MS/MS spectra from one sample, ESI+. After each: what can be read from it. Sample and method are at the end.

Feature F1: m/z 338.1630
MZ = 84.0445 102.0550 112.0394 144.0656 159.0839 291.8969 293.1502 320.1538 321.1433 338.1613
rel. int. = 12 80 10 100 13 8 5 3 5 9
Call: Ranked ion formulas (unconfirmed): C14H28NO6S+ (74% of fragment height). Top candidate: [M+H]+ of C14H27NO6S. Assuming C14H28NO6S+: fragments: 159.0839 C8H15OS+, 144.0656 C6H10NO3+, 112.0394 C5H6NO2+, 102.0550 C4H8NO2+, 84.0445 C4H6NO+. RT = 181 s

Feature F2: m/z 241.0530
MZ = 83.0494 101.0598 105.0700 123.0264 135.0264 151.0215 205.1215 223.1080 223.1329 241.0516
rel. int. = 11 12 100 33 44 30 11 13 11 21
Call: Tentative composition C11H13O4S+. RT = 179 s.
Peak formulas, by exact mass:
  241.0516 C11H13O4S+ (precursor)
  151.0215 C8H7OS+
  135.0264 C8H7S+
  123.0264 C7H7S+
  105.0700 C8H9+
  101.0598 C5H9O2+
  83.0494 C5H7O+

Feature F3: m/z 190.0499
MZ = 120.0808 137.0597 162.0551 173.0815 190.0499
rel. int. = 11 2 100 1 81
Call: Likely formula C10H7NO3 ([M+H]+, ion C10H8NO3+). RT = 183 s.
Peak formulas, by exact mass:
  190.0499 C10H8NO3+ (precursor)
  162.0551 C9H8NO2+
Candidates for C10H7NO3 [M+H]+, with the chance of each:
  43% Kynurenic acid, O=C(O)c1cc(=O)c2ccccc2[nH]1
  6% (8-hydroxyquinolin-2-yl) formate, O=COc1ccc2cccc(O)c2n1
  51% other

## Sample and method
Source given for the study: environmental samples
MS platform: Q Exactive
Preparation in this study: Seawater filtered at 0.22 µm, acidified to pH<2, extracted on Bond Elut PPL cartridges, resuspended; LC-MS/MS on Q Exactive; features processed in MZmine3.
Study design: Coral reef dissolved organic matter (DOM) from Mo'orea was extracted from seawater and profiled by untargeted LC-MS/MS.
Setting: coral reef, Mo'orea
Material: seawater DOM (PPL extract)
Method: Q Exactive LC-MS/MS, PPL extract
Project: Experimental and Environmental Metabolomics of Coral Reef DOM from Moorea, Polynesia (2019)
